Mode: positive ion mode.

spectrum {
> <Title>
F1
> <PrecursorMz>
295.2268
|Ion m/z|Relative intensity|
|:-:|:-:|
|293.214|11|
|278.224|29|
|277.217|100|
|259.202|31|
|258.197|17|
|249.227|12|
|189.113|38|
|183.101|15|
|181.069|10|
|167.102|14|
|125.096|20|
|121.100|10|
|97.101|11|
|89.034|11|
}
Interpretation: Mass differences fit H2O to 277.217. Fragments with one fitting formula: 97.101 C7H13+. RT = 4.2 min

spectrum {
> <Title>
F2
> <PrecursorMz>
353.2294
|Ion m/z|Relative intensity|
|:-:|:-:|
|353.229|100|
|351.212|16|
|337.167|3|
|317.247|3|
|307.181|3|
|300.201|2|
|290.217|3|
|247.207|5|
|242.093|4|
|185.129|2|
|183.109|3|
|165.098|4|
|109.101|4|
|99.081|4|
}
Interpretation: Tentative composition C20H33O5+. A better scan would help confirm this. RT = 4.2 min

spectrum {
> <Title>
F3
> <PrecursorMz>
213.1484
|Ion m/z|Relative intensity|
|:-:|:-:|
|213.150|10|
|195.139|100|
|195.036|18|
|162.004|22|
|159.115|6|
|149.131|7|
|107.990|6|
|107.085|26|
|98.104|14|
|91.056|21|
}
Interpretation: Ion C12H21O3+, likely [M+H]+ of C12H20O3; structure open. RT = 4.2 min.
Chance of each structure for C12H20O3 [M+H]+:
- 5-heptyl-2-oxooxolane-3-carbaldehyde, CCCCCCCC1CC(C=O)C(=O)O1, p=0.11
- other, p=0.89
Fragment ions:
- m/z 107.085 C8H11+ (C4H10O3 lost)
- m/z 149.131 C11H17+ (CH2O2 + H2O lost)
- m/z 195.139 C12H19O2+ (H2O lost)
- m/z 213.150 precursor

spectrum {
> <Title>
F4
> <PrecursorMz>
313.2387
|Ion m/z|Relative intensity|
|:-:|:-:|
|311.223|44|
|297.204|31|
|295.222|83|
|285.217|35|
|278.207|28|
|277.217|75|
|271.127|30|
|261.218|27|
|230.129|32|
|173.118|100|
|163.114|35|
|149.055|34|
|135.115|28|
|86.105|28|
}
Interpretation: Composition C18H33O4+; not identified further. A better scan would help confirm this. Much of the strong signal is not assigned to this ion. RT = 4.2 min

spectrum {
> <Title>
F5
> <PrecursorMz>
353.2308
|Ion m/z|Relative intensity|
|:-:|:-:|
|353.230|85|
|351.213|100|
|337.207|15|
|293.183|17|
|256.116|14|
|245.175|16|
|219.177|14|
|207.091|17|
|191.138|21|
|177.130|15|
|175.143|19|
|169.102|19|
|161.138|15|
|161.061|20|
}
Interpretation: Tentative composition C20H33O5+. A better scan would help confirm this. RT = 4.2 min

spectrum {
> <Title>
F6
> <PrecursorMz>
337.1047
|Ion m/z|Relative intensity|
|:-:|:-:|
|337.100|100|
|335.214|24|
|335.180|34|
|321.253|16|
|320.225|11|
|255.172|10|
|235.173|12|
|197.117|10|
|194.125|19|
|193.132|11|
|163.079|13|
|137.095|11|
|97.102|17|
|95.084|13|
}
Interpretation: Fragments with one fitting formula: 97.102 C7H13+. RT = 4.2 min

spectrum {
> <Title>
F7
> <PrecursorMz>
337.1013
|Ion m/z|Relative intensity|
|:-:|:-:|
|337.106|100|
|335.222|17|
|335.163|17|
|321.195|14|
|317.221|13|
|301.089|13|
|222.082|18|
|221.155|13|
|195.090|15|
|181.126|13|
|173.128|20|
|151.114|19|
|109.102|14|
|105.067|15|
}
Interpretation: Tentative composition C18H18NaO5+. This ion alone may not settle the call. RT = 4.3 min

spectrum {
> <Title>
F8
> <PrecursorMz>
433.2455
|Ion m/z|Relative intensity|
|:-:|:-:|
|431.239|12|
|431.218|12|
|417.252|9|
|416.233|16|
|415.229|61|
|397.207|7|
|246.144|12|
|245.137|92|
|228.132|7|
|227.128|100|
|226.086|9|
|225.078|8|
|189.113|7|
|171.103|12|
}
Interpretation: Tentative composition C21H37O9+. RT = 4.3 min.
Fragment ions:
- m/z 189.113 C9H17O4+
- m/z 227.128 C12H19O4+
- m/z 245.137 C12H21O5+ (C9H16O4 lost)
- m/z 415.229 C21H35O8+ (H2O lost)

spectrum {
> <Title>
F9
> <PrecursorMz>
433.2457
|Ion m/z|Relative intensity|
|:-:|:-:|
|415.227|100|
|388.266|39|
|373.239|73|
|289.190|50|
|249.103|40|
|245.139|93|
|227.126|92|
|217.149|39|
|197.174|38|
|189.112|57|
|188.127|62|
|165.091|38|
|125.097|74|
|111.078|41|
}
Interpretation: Composition C21H37O9+; not identified further. A better scan would help confirm this. RT = 4.3 min

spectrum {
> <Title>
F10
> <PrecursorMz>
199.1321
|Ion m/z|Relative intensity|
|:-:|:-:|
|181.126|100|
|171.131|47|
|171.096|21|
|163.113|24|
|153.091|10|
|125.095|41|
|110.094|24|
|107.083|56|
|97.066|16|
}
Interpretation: Tentative composition C11H19O3+. Much of the strong signal is not assigned to this ion. RT = 4.3 min

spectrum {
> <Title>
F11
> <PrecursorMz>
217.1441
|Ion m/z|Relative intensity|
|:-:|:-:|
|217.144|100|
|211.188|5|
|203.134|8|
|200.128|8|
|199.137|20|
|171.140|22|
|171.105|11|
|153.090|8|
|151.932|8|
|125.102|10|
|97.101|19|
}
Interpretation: Composition C11H21O4+; not identified further. A better scan would help confirm this. RT = 4.3 min

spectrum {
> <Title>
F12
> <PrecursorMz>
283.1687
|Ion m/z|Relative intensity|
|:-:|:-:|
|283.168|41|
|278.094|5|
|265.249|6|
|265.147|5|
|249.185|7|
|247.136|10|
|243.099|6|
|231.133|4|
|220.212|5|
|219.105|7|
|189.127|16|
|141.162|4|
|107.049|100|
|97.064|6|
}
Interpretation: Ion C19H23O2+, likely [M+H]+ of C19H22O2; structure open. RT = 4.3 min.
Fragment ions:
- m/z 97.064 C6H9O+ (C13H14O lost)
- m/z 107.049 C7H7O+ (C12H16O lost)
- m/z 189.127 C13H17O+ (C6H6O lost)
- m/z 283.168 precursor

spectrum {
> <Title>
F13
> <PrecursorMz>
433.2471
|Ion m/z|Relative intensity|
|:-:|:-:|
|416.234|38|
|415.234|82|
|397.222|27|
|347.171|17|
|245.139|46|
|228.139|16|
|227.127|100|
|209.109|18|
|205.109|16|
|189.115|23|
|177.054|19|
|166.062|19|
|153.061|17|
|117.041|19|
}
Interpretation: Not annotated. RT = 4.3 min

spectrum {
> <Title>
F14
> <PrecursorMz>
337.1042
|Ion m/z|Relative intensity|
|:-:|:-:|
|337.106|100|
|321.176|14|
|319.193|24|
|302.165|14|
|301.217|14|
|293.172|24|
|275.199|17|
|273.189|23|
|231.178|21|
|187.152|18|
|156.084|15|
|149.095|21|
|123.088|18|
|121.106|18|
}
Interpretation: Tentative composition C18H18NaO5+. This ion alone may not settle the call. Much of the strong signal is not assigned to this ion. RT = 4.4 min

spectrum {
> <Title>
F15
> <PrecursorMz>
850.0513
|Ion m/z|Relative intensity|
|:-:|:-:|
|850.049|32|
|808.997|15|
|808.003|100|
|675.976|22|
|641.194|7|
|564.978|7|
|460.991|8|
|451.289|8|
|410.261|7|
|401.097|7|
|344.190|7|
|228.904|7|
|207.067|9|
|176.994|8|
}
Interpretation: Mass differences fit C3H6 to 808.003. RT = 4.4 min

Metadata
Organism or sample type: Homo sapiens
Instrument: maXis
Preparation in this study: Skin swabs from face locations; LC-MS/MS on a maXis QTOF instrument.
Treatment: Colgate facial cleanser
Time: day 14, 24 hours after use
Material: facial skin swab
Study: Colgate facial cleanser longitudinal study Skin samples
Keywords: Facial cleanser, skin, temporal
MassIVE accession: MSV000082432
